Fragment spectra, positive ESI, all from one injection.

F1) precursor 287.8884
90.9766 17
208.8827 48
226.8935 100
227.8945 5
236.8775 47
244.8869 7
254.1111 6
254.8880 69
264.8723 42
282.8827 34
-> Reads as inorganic or metal-containing ion. Confidence 0.80. Eluted at 3 s.

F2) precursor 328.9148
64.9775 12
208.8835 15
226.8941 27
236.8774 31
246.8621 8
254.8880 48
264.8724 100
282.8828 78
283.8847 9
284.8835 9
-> Reads as inorganic or metal-containing ion. Confidence 0.80. Eluted at 3 s.

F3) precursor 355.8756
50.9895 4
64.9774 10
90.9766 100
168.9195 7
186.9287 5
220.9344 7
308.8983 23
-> Reads as inorganic or metal-containing ion. Confidence 0.80. Eluted at 3 s.

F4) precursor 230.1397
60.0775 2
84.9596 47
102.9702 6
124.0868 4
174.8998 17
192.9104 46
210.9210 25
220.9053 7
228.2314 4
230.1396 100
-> Tentative composition C12H16N5+. Much of the strong signal is not assigned to this ion. Eluted at 6 s.

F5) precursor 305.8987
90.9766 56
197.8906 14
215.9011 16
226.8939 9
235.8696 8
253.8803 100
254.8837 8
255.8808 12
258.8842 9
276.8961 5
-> Reads as inorganic or metal-containing ion. Confidence 0.80. Eluted at 6 s.

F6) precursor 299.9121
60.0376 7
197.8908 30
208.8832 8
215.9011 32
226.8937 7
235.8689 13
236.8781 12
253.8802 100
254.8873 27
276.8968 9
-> Reads as inorganic or metal-containing ion. Confidence 0.80. Eluted at 6 s.

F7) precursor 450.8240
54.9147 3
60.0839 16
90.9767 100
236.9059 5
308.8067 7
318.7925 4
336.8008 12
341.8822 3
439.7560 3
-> Reads as inorganic or metal-containing ion. Confidence 0.65. Eluted at 9 s.

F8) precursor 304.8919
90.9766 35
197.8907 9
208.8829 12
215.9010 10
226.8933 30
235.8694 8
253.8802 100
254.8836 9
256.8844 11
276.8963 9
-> Reads as inorganic or metal-containing ion. Confidence 0.80. Eluted at 9 s.

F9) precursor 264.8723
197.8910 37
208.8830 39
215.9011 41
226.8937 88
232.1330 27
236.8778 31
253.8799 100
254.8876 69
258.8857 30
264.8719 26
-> Neutral losses: CO to 236.8778. No confident formula. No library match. Eluted at 9 s.

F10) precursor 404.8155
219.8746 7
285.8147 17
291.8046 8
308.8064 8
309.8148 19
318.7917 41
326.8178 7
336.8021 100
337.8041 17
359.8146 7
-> Reads as inorganic or metal-containing ion. Confidence 0.80. Eluted at 9 s.

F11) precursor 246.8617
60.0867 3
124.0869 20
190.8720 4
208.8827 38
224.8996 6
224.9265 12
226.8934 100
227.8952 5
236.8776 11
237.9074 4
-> Reads as inorganic or metal-containing ion. Confidence 0.80. Eluted at 11 s.

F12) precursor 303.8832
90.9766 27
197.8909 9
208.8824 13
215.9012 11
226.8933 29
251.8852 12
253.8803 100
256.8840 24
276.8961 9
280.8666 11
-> Reads as inorganic or metal-containing ion. Confidence 0.80. Eluted at 11 s.

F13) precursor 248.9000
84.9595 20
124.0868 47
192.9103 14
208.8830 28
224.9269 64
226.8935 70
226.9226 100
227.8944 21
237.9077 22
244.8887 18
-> Reads as inorganic or metal-containing ion. Confidence 0.80. Eluted at 12 s.

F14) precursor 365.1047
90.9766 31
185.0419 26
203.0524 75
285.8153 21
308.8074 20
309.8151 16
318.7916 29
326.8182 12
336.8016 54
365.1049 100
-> Tentative composition C12H22NaO11+. Eluted at 14 s.

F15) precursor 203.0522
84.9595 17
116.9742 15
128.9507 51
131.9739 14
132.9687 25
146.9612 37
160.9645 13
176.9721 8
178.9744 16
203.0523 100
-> Probably not a sample metabolite as such: iron adduct ion, FeC11H15+. Confidence 0.77. Eluted at 14 s.

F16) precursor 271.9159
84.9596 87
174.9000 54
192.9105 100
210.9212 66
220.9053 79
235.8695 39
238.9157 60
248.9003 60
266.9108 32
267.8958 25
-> Reads as inorganic or metal-containing ion. Confidence 0.80. Eluted at 17 s.

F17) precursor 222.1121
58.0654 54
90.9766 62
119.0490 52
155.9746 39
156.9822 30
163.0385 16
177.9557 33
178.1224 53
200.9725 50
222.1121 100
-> Likely formula C12H15NO3 ([M+H]+, ion C12H16NO3+). Eluted at 17 s.

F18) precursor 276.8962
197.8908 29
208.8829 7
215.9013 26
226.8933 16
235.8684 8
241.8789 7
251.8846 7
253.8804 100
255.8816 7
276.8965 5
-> Reads as inorganic or metal-containing ion. Confidence 0.80. Eluted at 30 s.

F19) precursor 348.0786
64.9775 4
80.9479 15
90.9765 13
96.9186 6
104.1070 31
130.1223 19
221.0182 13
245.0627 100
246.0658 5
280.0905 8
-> By mass alone: 104.1070 C5H14NO+. Possible markers: 104.1070 (choline). Candidate ion formulas, none certain: C10H24NO6P2S+ 0.49. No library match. Eluted at 58 s.

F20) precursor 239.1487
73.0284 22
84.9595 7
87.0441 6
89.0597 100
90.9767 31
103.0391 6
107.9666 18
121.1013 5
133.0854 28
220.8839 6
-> [M+H]+ of C10H22O6, probably pentaethylene glycol, OCCOCCOCCOCCOCCO. Confidence 0.85. Eluted at 62 s.
Assigned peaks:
73.0284 = C3H5O2+
87.0441 = C4H7O2+
89.0597 = C4H9O2+
103.0391 = C4H7O3+
121.1013 = C9H13+
133.0854 = C6H13O3+
Chance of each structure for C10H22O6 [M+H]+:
pentaethylene glycol, OCCOCCOCCOCCOCCO, p=85%
other, p=15%

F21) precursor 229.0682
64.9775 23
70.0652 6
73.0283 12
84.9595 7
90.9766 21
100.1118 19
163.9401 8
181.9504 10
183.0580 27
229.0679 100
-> By mass alone: 73.0283 C3H5O2+, 70.0652 C4H8N+. Possible markers: 70.0652 (proline immonium). No confident formula. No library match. Eluted at 62 s.

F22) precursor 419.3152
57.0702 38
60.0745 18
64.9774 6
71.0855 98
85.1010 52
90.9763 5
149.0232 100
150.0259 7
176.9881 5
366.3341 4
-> Candidate ion formulas, none certain: C26H43O4+ 0.72. The first would be C26H42O4 as [M+H]+. If C26H43O4+: main product ions: 149.0232 C8H5O3+, 85.1010 C6H13+, 71.0855 C5H11+, 57.0702 C4H9+. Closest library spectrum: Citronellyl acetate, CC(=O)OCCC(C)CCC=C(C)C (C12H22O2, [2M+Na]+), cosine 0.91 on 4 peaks; too weak to name it. Eluted at 64 s.

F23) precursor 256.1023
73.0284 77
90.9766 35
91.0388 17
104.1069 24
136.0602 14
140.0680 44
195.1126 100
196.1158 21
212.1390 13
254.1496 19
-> Tentative composition C8H18NO8+. This spectrum alone may not be enough to confirm it. Much of the strong signal is not assigned to this ion. Eluted at 67 s.

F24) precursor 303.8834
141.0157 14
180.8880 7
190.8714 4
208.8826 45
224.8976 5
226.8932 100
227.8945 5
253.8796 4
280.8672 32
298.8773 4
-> Reads as inorganic or metal-containing ion. Confidence 0.80. Eluted at 67 s.

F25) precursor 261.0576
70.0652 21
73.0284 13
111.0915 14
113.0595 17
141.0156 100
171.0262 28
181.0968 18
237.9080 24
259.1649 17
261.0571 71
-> By mass alone: 73.0284 C3H5O2+, 70.0652 C4H8N+. Possible markers: 70.0652 (proline immonium). No confident formula. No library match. Eluted at 70 s.

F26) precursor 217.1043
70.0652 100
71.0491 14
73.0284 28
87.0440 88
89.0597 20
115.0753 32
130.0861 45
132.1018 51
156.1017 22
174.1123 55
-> By mass alone: 89.0597 C4H9O2+, 70.0652 C4H8N+. Possible markers: 89.0597 (polyethylene glycol unit), 70.0652 (proline immonium). No confident formula. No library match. Eluted at 70 s.

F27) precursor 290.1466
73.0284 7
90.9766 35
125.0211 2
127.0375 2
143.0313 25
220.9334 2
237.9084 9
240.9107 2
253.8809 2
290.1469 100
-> Ion formula C13H21N3NaO3+; adduct and structure open. This ion alone may not settle the call. Eluted at 70 s.

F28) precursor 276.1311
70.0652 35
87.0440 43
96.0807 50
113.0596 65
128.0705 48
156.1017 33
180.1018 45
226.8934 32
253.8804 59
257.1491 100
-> By mass alone: 156.1017 C8H14NO2+, 128.0705 C6H10NO2+, 113.0596 C6H9O2+, 96.0807 C6H10N+, 87.0440 C4H7O2+, 70.0652 C4H8N+. Possible markers: 70.0652 (proline immonium). No confident formula. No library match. Eluted at 72 s.

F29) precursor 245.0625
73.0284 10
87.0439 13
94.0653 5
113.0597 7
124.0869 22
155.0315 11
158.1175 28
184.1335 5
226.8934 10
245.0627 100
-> By mass alone: 113.0597 C6H9O2+, 87.0439 C4H7O2+, 73.0284 C3H5O2+. No confident formula. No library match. Eluted at 73 s.

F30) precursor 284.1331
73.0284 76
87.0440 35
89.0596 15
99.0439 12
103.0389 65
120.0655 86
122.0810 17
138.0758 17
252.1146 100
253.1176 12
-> Neutral losses: C6H10O4 to 138.0758, C6H10O5 to 122.0810. By mass alone: 122.0810 C4H12NO3+, 120.0655 C4H10NO3+, 103.0389 C4H7O3+, 89.0596 C4H9O2+, 87.0440 C4H7O2+, 73.0284 C3H5O2+. Possible markers: 89.0596 (polyethylene glycol unit). No confident formula. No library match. Eluted at 73 s.

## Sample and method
Listed for the study as a whole: Aspergillus, Cladosporium
Mass spectrometer: Q Exactive Plus
Preparation in this study: Fungal cultures extracted with chloroform:methanol; LC-MS/MS on a Q Exactive Plus.
Extract: chloroform:methanol
Method: Q Exactive Plus
Data set: Molecular Networking of coculture Aspergillus spp. NCA257, NCA276 and Cladosporium sp. NCA273
